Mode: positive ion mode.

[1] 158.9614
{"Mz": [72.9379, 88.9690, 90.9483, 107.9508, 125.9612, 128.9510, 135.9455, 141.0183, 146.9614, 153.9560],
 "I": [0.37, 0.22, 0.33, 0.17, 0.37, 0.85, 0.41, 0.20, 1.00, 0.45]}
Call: Likely inorganic or metal-containing ion. (p = 0.80). Retention 164 s.

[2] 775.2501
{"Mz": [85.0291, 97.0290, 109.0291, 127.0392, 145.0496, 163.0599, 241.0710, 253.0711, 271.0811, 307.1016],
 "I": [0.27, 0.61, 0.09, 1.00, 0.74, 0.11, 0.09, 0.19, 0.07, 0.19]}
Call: Tentative composition C30H47O23+. (p = 0.64). Retention 164 s.
Possible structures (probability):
- OCC1OC(OC2C3COC2C(O)C(OC2C(O)C(CO)OC(OC4C5COC4C(O)C(O)O5)C2O)O3)C(O)C(OC2OC3COC(C3O)C2O)C1O as [M+H]+, p=0.18
- OCC1OC(OC2C3COC2C(O)C(OC2C(O)C(CO)OC(OC4C5COC4C(O)C(OC4C(O)C(O)OC(CO)C4O)O5)C2O)O3)C(O)C(O)C1O as [M+H-H2O]+, p=0.05
- none of these, p=0.77
Fragment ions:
- 85.0291 C4H5O2+
- 97.0290 C5H5O2+
- 109.0291 C6H5O2+
- 127.0392 C6H7O3+
- 145.0496 C6H9O4+
- 163.0599 C6H11O5+
- 241.0710 C11H13O6+
- 253.0711 C12H13O6+
- 271.0811 C12H15O7+

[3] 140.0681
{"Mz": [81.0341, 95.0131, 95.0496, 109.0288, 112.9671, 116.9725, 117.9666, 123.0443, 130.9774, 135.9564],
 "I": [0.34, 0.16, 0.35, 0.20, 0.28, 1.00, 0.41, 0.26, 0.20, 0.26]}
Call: Not annotated. Retention 190 s.

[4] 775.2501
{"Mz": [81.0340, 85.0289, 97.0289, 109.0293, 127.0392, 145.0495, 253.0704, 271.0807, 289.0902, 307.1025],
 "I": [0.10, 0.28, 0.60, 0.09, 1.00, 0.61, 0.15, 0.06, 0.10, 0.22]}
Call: Tentative composition C30H47O23+. (p = 0.64). Retention 174 s.
Possible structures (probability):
- OCC1OC(OC2C3COC2C(O)C(OC2C(O)C(CO)OC(OC4C5COC4C(O)C(O)O5)C2O)O3)C(O)C(OC2OC3COC(C3O)C2O)C1O as [M+H]+, p=0.18
- OCC1OC(OC2C3COC2C(O)C(OC2C(O)C(CO)OC(OC4C5COC4C(O)C(OC4C(O)C(O)OC(CO)C4O)O5)C2O)O3)C(O)C(O)C1O as [M+H-H2O]+, p=0.05
- none of these, p=0.77
Fragment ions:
- 81.0340 C5H5O+
- 85.0289 C4H5O2+
- 97.0289 C5H5O2+
- 109.0293 C6H5O2+
- 127.0392 C6H7O3+
- 145.0495 C6H9O4+
- 253.0704 C12H13O6+
- 307.1025 C12H19O9+

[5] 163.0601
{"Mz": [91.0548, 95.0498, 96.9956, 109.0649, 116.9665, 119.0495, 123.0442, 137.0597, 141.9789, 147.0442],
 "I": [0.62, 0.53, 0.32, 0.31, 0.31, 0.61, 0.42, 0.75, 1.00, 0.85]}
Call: Tentative composition C6H11O5+. A better scan would help confirm this. Much of the strong signal is not assigned to this ion. Retention 168 s.

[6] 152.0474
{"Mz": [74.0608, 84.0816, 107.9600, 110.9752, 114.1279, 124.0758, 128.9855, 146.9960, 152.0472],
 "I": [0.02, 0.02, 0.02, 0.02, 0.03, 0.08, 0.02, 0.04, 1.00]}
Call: Unassigned. Retention 170 s.

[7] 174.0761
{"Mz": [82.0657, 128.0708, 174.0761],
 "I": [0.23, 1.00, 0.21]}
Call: Likely formula C7H11NO4 ([M+H]+, ion C7H12NO4+). (p = 0.85). Retention 189 s.
Fragment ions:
- 82.0657 C5H8N+ loss of C2H4O4
- 128.0708 C6H10NO2+ loss of CH2O2
- 174.0761 precursor

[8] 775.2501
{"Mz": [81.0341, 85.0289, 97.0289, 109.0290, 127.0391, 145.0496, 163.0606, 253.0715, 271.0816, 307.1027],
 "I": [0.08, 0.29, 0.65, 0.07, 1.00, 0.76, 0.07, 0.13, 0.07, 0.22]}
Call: Tentative composition C30H47O23+. (p = 0.64). Retention 185 s.
Possible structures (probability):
- OCC1OC(OC2C3COC2C(O)C(OC2C(O)C(CO)OC(OC4C5COC4C(O)C(O)O5)C2O)O3)C(O)C(OC2OC3COC(C3O)C2O)C1O as [M+H]+, p=0.18
- OCC1OC(OC2C3COC2C(O)C(OC2C(O)C(CO)OC(OC4C5COC4C(O)C(OC4C(O)C(O)OC(CO)C4O)O5)C2O)O3)C(O)C(O)C1O as [M+H-H2O]+, p=0.05
- none of these, p=0.77
Fragment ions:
- 81.0341 C5H5O+
- 85.0289 C4H5O2+
- 97.0289 C5H5O2+
- 109.0290 C6H5O2+
- 127.0391 C6H7O3+
- 145.0496 C6H9O4+
- 163.0606 C6H11O5+
- 253.0715 C12H13O6+
- 271.0816 C12H15O7+
- 307.1027 C12H19O9+

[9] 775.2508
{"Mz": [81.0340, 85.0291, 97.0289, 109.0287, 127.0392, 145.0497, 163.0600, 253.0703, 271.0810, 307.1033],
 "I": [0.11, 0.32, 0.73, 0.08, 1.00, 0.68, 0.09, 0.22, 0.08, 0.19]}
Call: Tentative composition C30H47O23+. (p = 0.64). Retention 208 s.
Possible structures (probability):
- OCC1OC(OC2C3COC2C(O)C(OC2C(O)C(CO)OC(OC4C5COC4C(O)C(O)O5)C2O)O3)C(O)C(OC2OC3COC(C3O)C2O)C1O as [M+H]+, p=0.18
- OCC1OC(OC2C3COC2C(O)C(OC2C(O)C(CO)OC(OC4C5COC4C(O)C(OC4C(O)C(O)OC(CO)C4O)O5)C2O)O3)C(O)C(O)C1O as [M+H-H2O]+, p=0.05
- none of these, p=0.77
Fragment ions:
- 81.0340 C5H5O+
- 85.0291 C4H5O2+
- 97.0289 C5H5O2+
- 109.0287 C6H5O2+
- 127.0392 C6H7O3+
- 145.0497 C6H9O4+
- 163.0600 C6H11O5+
- 307.1033 C12H19O9+

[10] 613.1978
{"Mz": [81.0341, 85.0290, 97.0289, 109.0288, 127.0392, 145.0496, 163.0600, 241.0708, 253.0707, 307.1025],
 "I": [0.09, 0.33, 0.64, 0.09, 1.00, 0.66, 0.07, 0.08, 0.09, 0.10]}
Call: Tentative composition C24H37O18+. (p = 0.83). Retention 169 s.
Fragment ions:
- 81.0341 C5H5O+
- 85.0290 C4H5O2+
- 97.0289 C5H5O2+
- 109.0288 C6H5O2+
- 127.0392 C6H7O3+
- 145.0496 C6H9O4+
- 163.0600 C6H11O5+
- 241.0708 C11H13O6+
- 253.0707 C12H13O6+
- 307.1025 C12H19O9+

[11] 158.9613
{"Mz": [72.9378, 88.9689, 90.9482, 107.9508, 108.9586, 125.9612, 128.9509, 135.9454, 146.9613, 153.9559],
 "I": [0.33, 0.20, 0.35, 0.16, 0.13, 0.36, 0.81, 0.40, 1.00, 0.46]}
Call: Likely inorganic or metal-containing ion. (p = 0.80). Retention 198 s.

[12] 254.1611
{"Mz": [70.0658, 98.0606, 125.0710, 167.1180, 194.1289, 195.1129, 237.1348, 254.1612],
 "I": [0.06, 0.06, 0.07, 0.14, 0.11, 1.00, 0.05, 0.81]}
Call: [M+H]+ of C11H19N5O2; a weak lead is Verpacamide A, NC(N)=NCCCC1NC(=O)C2CCCN2C1=O or something close to it. (p = 0.60). Retention 180 s.
Possible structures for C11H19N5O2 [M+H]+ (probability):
- Verpacamide A, NC(N)=NCCCC1NC(=O)C2CCCN2C1=O, p=0.60
- none of these, p=0.40
Fragment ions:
- 70.0658 C4H8N+ loss of C7H12N4O2
- 98.0606 C5H8NO+ loss of C6H12N4O
- 125.0710 C6H9N2O+ loss of C5H11N3O
- 167.1180 C9H15N2O+ loss of C2H5N3O
- 194.1289 C10H16N3O+ loss of CH4N2O
- 195.1129 C10H15N2O2+ loss of CH5N3
- 237.1348 C11H17N4O2+ loss of NH3
- 254.1612 precursor

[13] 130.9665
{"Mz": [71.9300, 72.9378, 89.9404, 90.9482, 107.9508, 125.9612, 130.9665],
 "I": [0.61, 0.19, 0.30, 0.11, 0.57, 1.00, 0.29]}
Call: Likely inorganic or metal-containing ion. (p = 0.80). Retention 200 s.

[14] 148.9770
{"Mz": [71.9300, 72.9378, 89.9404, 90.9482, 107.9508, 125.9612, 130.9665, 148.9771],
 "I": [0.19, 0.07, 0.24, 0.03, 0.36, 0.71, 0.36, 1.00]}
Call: Likely inorganic or metal-containing ion. (p = 0.80). Retention 190 s.

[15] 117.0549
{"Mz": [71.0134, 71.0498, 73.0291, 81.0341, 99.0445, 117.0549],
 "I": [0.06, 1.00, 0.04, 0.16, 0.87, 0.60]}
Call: Likely formula C5H8O3 ([M+H]+, ion C5H9O3+). (p = 0.83). Retention 196 s.
Fragment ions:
- 71.0134 C3H3O2+ loss of C2H6O
- 71.0498 C4H7O+ loss of CH2O2
- 73.0291 C3H5O2+ loss of C2H4O
- 81.0341 C5H5O+ loss of 2 H2O
- 99.0445 C5H7O2+ loss of H2O
- 117.0549 precursor

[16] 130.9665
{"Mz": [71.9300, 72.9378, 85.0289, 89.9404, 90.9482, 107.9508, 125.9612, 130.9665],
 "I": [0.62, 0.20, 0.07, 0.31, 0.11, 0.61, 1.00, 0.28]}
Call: Likely inorganic or metal-containing ion. (p = 0.80). Retention 177 s.

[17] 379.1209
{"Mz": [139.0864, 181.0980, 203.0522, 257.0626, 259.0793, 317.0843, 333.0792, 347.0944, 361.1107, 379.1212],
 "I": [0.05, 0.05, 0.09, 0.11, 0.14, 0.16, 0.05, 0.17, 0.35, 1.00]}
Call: Likely formula C13H24O11 ([M+Na]+, ion C13H24NaO11+). (p = 0.81). Retention 170 s.
Fragment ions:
- 259.0793 C9H16NaO7+ loss of C4H8O4
- 317.0843 C11H18NaO9+ loss of C2H6O2
- 333.0792 C11H18NaO10+ loss of C2H6O
- 361.1107 C13H22NaO10+ loss of H2O
- 379.1212 precursor

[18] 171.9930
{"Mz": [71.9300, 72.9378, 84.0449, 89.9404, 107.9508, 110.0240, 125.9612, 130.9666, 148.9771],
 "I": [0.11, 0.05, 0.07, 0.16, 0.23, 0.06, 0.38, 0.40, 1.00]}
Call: Likely inorganic or metal-containing ion. (p = 0.80). Retention 191 s.

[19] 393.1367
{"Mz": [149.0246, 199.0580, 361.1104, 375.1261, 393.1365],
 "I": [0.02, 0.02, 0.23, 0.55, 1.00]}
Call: Likely formula C14H26O11 ([M+Na]+, ion C14H26NaO11+). Class: Organooxygen compounds. (p = 0.89). Retention 193 s.
Fragment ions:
- 149.0246 C8H5O3+
- 199.0580 C7H12NaO5+ loss of C7H14O6
- 375.1261 C14H24NaO10+ loss of H2O
- 393.1365 precursor

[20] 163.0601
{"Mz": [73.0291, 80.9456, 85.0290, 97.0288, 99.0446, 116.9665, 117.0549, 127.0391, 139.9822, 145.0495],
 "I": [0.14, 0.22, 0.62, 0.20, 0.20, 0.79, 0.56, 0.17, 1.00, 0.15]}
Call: The ion is C6H11O5+. (p = 0.98). Retention 202 s.
Fragment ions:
- 73.0291 C3H5O2+ loss of C3H6O3
- 85.0290 C4H5O2+ loss of C2H6O3
- 97.0288 C5H5O2+ loss of CH6O3
- 99.0446 C5H7O2+ loss of CH2O2 + H2O
- 117.0549 C5H9O3+ loss of CH2O2
- 127.0391 C6H7O3+ loss of 2 H2O
- 145.0495 C6H9O4+ loss of H2O

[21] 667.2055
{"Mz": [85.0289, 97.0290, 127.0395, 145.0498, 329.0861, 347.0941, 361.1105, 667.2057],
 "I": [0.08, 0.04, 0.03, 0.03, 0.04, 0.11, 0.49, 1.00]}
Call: Small ions: 145.0498 C6H9O4+, 127.0395 C6H7O3+, 97.0290 C5H5O2+, 85.0289 C4H5O2+. Retention 185 s.

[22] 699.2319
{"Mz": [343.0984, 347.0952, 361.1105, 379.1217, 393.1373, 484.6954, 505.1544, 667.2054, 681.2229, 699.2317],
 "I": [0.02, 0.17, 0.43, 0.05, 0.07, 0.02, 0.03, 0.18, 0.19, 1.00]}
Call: Tentative composition C26H44NaO20+. (p = 0.80). Retention 201 s.
Fragment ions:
- 343.0984 C22H15O4+
- 347.0952 C12H20NaO10+
- 361.1105 C13H22NaO10+
- 379.1217 C13H24NaO11+
- 393.1373 C14H26NaO11+
- 505.1544 C19H30NaO14+ loss of C7H14O6
- 681.2229 C26H42NaO19+ loss of H2O
- 699.2317 precursor

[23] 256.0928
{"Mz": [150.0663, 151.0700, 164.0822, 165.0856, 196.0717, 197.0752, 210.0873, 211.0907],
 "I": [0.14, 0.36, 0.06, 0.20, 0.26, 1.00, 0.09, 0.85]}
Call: Tentative composition C10H14N3O5+. This ion alone may not settle the call. Much of the strong signal is not assigned to this ion. Retention 168 s.

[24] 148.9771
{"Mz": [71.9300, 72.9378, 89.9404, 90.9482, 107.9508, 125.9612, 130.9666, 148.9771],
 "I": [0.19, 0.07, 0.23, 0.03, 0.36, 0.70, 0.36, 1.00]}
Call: Likely inorganic or metal-containing ion. (p = 0.80). Retention 166 s.

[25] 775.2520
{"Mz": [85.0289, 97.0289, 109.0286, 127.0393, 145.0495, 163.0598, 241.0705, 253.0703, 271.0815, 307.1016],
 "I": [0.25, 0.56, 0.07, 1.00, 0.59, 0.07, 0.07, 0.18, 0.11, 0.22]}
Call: Tentative composition C30H47O23+. (p = 0.64). Retention 162 s.
Possible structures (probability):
- OCC1OC(OC2C3COC2C(O)C(OC2C(O)C(CO)OC(OC4C5COC4C(O)C(O)O5)C2O)O3)C(O)C(OC2OC3COC(C3O)C2O)C1O as [M+H]+, p=0.18
- OCC1OC(OC2C3COC2C(O)C(OC2C(O)C(CO)OC(OC4C5COC4C(O)C(OC4C(O)C(O)OC(CO)C4O)O5)C2O)O3)C(O)C(O)C1O as [M+H-H2O]+, p=0.05
- none of these, p=0.77
Fragment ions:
- 85.0289 C4H5O2+
- 97.0289 C5H5O2+
- 109.0286 C6H5O2+
- 127.0393 C6H7O3+
- 145.0495 C6H9O4+
- 163.0598 C6H11O5+
- 241.0705 C11H13O6+
- 271.0815 C12H15O7+

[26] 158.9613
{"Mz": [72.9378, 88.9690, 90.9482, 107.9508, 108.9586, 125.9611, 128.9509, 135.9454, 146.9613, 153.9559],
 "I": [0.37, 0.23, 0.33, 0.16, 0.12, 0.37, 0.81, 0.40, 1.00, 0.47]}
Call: Likely inorganic or metal-containing ion. (p = 0.80). Retention 187 s.

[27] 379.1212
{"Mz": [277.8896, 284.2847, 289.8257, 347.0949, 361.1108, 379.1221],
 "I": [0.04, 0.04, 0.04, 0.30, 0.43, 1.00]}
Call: Likely formula C13H24O11 ([M+Na]+, ion C13H24NaO11+). (p = 0.84). Retention 181 s.
Possible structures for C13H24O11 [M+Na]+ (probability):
- 4-O-Methylgalactinol, COC1C(O)C(O)C(O)C(O)C1OC1OC(CO)C(O)C(O)C1O, p=0.12
- COC1(C2OC(CO)C(O)C(O)C2O)OC(CO)C(O)C(O)C1O, p=0.05
- COC1OC(CO)C(O)C(O)C1(O)C1(O)COC(CO)C(O)C1O, p=0.04
- COC1OC(CO)C(O)(C2(O)COC(CO)C(O)C2O)C(O)C1O, p=0.03
- none of these, p=0.76
Fragment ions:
- 347.0949 C12H20NaO10+ loss of CH4O
- 361.1108 C13H22NaO10+ loss of H2O
- 379.1221 precursor

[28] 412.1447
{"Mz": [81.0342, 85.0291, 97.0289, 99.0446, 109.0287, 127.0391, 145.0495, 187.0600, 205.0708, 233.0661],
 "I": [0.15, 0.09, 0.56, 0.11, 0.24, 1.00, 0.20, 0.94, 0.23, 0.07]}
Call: Likely formula C15H22O12 ([M+NH4]+, ion C15H26NO12+). (p = 0.87). Retention 198 s.
Fragment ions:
- 81.0342 C5H5O+
- 85.0291 C4H5O2+
- 97.0289 C5H5O2+
- 99.0446 C5H7O2+
- 109.0287 C6H5O2+
- 127.0391 C6H7O3+
- 145.0495 C6H9O4+
- 187.0600 C8H11O5+
- 205.0708 C8H13O6+
- 233.0661 C9H13O7+ loss of C6H13NO5

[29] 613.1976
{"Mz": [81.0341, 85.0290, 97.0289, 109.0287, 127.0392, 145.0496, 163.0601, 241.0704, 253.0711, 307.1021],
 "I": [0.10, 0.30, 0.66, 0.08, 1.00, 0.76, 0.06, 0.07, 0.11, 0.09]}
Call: Tentative composition C24H37O18+. (p = 0.83). Retention 193 s.
Fragment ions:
- 81.0341 C5H5O+
- 85.0290 C4H5O2+
- 97.0289 C5H5O2+
- 109.0287 C6H5O2+
- 127.0392 C6H7O3+
- 145.0496 C6H9O4+
- 163.0601 C6H11O5+
- 241.0704 C11H13O6+
- 253.0711 C12H13O6+

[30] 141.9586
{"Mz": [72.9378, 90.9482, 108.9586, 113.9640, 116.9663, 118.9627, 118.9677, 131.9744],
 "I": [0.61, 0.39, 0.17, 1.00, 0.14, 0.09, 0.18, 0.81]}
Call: Likely inorganic or metal-containing ion. (p = 0.80). Retention 193 s.

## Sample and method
Study organism: Streptomyces
MS platform: Q Exactive
Dataset: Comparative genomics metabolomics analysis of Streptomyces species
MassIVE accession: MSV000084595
